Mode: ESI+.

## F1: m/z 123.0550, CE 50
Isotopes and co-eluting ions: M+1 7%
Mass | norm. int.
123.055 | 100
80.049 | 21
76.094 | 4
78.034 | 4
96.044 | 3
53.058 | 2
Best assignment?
C6H7N2O+; most likely C6H6N2O as [M+H]+. No structure assigned. Observed at 907 s.
Assigned peaks: 78.034 C5H4N+ (CH3NO lost); 80.049 C5H6N+ (HNCO lost); 96.044 C5H6NO+ (HCN lost); 123.055 precursor
Candidates for C6H6N2O [M+H]+, with the chance of each: Nicotinamide, NC(=O)c1cccnc1 (43%); Isonicotinamide, NC(=O)c1ccncc1 (12%); something else (45%)

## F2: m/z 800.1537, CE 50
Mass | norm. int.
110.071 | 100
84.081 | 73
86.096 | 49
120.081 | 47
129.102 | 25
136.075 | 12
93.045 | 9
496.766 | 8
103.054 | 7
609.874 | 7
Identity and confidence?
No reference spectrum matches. No confident formula. Fragments with one fitting formula: 136.075 C8H10NO+, 129.102 C6H13N2O+, 120.081 C8H10N+, 110.071 C5H8N3+, 103.054 C8H7+, 93.045 C5H5N2+, 86.096 C5H12N+, 84.081 C5H10N+. Observed at 904 s.

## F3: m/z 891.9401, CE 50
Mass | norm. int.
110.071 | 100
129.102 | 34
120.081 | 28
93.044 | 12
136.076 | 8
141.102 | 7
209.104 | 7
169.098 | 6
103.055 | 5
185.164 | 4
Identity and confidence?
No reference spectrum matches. No confident formula. Fragments with one fitting formula: 141.102 C7H13N2O+, 136.076 C8H10NO+, 129.102 C6H13N2O+, 120.081 C8H10N+, 110.071 C5H8N3+, 93.044 C5H5N2+. The spectrum may be mixed. Observed at 903 s.

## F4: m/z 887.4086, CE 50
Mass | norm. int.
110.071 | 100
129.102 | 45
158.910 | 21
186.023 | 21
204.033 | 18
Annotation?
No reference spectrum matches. No confident formula. Fragments with one fitting formula: 129.102 C6H13N2O+, 110.071 C5H8N3+. The spectrum may be mixed. Observed at 905 s.

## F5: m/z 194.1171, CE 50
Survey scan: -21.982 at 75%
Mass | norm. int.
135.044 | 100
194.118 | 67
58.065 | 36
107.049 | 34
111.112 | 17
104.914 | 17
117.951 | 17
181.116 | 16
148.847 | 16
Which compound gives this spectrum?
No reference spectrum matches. No confident formula. Precursor loses C3H9N to 135.044. Fragments with one fitting formula: 107.049 C7H7O+, 58.065 C3H8N+. Observed at 909 s.

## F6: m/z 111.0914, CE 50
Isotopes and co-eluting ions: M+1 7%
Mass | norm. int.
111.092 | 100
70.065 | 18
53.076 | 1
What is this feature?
Ion formula C6H11N2+; adduct and structure open. This scan alone may not settle the call. Observed at 907 s.
Assigned peaks: 70.065 C4H8N+ (C2H3N lost); 111.092 precursor

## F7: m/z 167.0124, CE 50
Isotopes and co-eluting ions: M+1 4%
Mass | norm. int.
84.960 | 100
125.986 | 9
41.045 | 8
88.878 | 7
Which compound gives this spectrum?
Likely inorganic or metal-containing ion. Observed at 908 s.

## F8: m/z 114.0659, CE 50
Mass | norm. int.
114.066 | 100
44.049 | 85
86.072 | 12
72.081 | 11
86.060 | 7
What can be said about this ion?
[M+H]+ of C4H7N3O, probably Creatinine, CN1CC(=O)NC1=N. Observed at 906 s.
Assigned peaks: 44.049 C2H6N+ (C2H2N2O lost); 86.072 C3H8N3+ (CO lost); 114.066 precursor
Candidates for C4H7N3O [M+H]+, with the chance of each: Creatinine, CN1CC(=O)NC1=N (87%); something else (13%)

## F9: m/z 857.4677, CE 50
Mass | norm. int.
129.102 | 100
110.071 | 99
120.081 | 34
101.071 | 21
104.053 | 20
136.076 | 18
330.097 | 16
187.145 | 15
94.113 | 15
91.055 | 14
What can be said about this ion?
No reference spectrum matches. No confident formula. Fragments with one fitting formula: 136.076 C8H10NO+, 129.102 C6H13N2O+, 120.081 C8H10N+, 110.071 C5H8N3+, 101.071 C4H9N2O+. The spectrum may be mixed. Observed at 903 s.

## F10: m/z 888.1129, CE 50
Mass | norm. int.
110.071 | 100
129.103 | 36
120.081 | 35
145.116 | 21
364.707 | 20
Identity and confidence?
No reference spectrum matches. No confident formula. Fragments with one fitting formula: 120.081 C8H10N+, 110.071 C5H8N3+. The spectrum may be mixed. Observed at 903 s.

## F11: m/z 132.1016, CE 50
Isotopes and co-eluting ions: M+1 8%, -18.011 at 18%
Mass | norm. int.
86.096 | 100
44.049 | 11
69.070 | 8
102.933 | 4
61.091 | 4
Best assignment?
Likely Leucine, CC(C)CC(N)C(=O)O or a close isomer (C6H13NO2, [M+H]+). Observed at 907 s.
Assigned peaks: 44.049 C2H6N+ (C4H8O2 lost); 69.070 C5H9+ (CH5NO2 lost); 86.096 C5H12N+ (CH2O2 lost)
Candidates for C6H13NO2 [M+H]+, with the chance of each: Leucine, CC(C)CC(N)C(=O)O (82%); something else (18%)

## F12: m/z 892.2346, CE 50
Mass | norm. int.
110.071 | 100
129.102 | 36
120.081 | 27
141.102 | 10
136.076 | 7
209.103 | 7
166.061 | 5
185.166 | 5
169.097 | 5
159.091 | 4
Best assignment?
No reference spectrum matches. No confident formula. Fragments with one fitting formula: 141.102 C7H13N2O+, 136.076 C8H10NO+, 129.102 C6H13N2O+, 120.081 C8H10N+, 110.071 C5H8N3+. The spectrum may be mixed. Observed at 905 s.

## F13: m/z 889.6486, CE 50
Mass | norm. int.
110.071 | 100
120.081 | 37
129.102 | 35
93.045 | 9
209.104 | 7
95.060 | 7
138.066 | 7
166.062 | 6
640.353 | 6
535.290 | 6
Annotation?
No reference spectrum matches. No confident formula. Fragments with one fitting formula: 138.066 C6H8N3O+, 129.102 C6H13N2O+, 120.081 C8H10N+, 110.071 C5H8N3+, 95.060 C5H7N2+, 93.045 C5H5N2+. The spectrum may be mixed. Observed at 904 s.

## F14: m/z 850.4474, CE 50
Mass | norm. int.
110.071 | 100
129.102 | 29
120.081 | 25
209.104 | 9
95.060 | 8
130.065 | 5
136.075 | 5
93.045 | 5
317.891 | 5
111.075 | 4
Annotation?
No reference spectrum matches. No confident formula. Fragments with one fitting formula: 136.075 C8H10NO+, 130.065 C9H8N+, 129.102 C6H13N2O+, 120.081 C8H10N+, 110.071 C5H8N3+, 95.060 C5H7N2+, 93.045 C5H5N2+. The spectrum may be mixed. Observed at 903 s.

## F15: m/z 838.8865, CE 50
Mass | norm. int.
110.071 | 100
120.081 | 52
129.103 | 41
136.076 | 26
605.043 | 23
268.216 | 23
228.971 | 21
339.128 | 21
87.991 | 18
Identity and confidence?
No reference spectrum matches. No confident formula. Fragments with one fitting formula: 120.081 C8H10N+, 110.071 C5H8N3+. The spectrum may be mixed. Observed at 905 s.

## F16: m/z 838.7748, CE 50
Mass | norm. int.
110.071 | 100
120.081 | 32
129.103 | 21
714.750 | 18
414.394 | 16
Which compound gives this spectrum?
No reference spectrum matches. No confident formula. Fragments with one fitting formula: 129.103 C6H13N2O+, 120.081 C8H10N+, 110.071 C5H8N3+. The spectrum may be mixed. Observed at 909 s.

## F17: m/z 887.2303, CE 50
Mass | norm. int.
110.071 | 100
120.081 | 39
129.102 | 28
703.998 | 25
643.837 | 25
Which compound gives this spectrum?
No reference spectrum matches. No confident formula. Fragments with one fitting formula: 129.102 C6H13N2O+, 120.081 C8H10N+, 110.071 C5H8N3+. The spectrum may be mixed. Observed at 909 s.

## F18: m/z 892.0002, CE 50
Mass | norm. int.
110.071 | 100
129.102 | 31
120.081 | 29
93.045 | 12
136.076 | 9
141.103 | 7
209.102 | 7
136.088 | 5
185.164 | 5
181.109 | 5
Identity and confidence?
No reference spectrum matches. No confident formula. Fragments with one fitting formula: 141.103 C7H13N2O+, 136.076 C8H10NO+, 129.102 C6H13N2O+, 120.081 C8H10N+, 110.071 C5H8N3+, 93.045 C5H5N2+. The spectrum may be mixed. Observed at 902 s.

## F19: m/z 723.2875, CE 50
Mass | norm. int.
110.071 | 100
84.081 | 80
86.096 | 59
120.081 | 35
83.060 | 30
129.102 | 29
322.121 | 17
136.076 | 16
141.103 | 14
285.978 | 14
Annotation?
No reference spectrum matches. No confident formula. Fragments with one fitting formula: 136.076 C8H10NO+, 129.102 C6H13N2O+, 120.081 C8H10N+, 110.071 C5H8N3+, 86.096 C5H12N+, 84.081 C5H10N+, 83.060 C4H7N2+. The spectrum may be mixed. Observed at 902 s.

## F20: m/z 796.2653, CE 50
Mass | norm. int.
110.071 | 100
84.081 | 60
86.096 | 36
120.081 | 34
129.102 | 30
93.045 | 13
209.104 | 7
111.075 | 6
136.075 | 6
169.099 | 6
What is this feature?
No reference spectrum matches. No confident formula. Fragments with one fitting formula: 136.075 C8H10NO+, 129.102 C6H13N2O+, 120.081 C8H10N+, 110.071 C5H8N3+, 93.045 C5H5N2+, 86.096 C5H12N+, 84.081 C5H10N+. The spectrum may be mixed. Observed at 902 s.

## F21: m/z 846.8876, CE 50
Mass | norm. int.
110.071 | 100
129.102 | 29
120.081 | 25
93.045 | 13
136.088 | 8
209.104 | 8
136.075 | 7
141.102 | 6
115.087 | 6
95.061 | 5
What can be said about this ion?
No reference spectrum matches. No confident formula. Fragments with one fitting formula: 141.102 C7H13N2O+, 136.075 C8H10NO+, 129.102 C6H13N2O+, 120.081 C8H10N+, 115.087 C5H11N2O+, 110.071 C5H8N3+, 93.045 C5H5N2+. The spectrum may be mixed. Observed at 903 s.

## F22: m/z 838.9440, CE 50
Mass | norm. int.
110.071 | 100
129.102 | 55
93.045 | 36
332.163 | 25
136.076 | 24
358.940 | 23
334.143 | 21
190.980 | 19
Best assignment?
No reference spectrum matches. No confident formula. Fragments with one fitting formula: 129.102 C6H13N2O+, 110.071 C5H8N3+, 93.045 C5H5N2+. The spectrum may be mixed. Observed at 907 s.

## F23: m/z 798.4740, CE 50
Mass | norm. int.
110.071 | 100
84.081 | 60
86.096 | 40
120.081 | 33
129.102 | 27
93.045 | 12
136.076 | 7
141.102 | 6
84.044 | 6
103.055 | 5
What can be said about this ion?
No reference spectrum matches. No confident formula. Fragments with one fitting formula: 141.102 C7H13N2O+, 136.076 C8H10NO+, 129.102 C6H13N2O+, 120.081 C8H10N+, 110.071 C5H8N3+, 93.045 C5H5N2+, 86.096 C5H12N+, 84.081 C5H10N+, 84.044 C4H6NO+. The spectrum may be mixed. Observed at 903 s.

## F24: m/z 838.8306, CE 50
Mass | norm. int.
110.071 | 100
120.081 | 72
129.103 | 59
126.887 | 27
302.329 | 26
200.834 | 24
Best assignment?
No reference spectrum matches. No confident formula. Fragments with one fitting formula: 120.081 C8H10N+, 110.071 C5H8N3+. The spectrum may be mixed. Observed at 908 s.

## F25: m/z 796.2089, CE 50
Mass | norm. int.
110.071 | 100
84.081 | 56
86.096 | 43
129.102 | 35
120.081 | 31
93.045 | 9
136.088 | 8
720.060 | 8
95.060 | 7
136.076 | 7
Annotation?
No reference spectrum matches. No confident formula. Fragments with one fitting formula: 136.076 C8H10NO+, 129.102 C6H13N2O+, 120.081 C8H10N+, 110.071 C5H8N3+, 95.060 C5H7N2+, 93.045 C5H5N2+, 86.096 C5H12N+, 84.081 C5H10N+. The spectrum may be mixed. Observed at 905 s.

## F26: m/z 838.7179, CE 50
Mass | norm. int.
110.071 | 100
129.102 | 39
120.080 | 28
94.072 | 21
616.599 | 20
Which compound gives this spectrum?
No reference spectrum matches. No confident formula. Fragments with one fitting formula: 129.102 C6H13N2O+, 120.080 C8H10N+, 110.071 C5H8N3+. The spectrum may be mixed. Observed at 902 s.

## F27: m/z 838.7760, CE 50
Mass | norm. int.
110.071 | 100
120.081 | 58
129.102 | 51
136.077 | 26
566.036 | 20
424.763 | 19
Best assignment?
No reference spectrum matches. No confident formula. Fragments with one fitting formula: 129.102 C6H13N2O+, 120.081 C8H10N+, 110.071 C5H8N3+. Observed at 903 s.

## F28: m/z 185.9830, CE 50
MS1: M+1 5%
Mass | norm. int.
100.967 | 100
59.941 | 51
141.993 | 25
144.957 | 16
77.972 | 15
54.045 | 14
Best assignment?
Likely inorganic or metal-containing ion. Observed at 905 s.

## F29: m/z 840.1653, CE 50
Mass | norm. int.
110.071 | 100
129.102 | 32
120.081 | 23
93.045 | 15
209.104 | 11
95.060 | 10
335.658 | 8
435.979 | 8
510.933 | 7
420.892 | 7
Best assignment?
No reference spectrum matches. No confident formula. Fragments with one fitting formula: 129.102 C6H13N2O+, 120.081 C8H10N+, 110.071 C5H8N3+, 95.060 C5H7N2+, 93.045 C5H5N2+. The spectrum may be mixed. Observed at 904 s.

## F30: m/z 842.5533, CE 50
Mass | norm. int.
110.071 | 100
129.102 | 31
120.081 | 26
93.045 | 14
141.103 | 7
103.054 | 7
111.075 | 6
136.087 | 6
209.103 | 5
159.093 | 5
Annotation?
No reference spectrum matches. No confident formula. Fragments with one fitting formula: 141.103 C7H13N2O+, 136.087 C7H10N3+, 129.102 C6H13N2O+, 120.081 C8H10N+, 110.071 C5H8N3+, 103.054 C8H7+, 93.045 C5H5N2+. The spectrum may be mixed. Observed at 909 s.

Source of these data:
MS platform: Thermo Orbitrap Exploris 240
Sample: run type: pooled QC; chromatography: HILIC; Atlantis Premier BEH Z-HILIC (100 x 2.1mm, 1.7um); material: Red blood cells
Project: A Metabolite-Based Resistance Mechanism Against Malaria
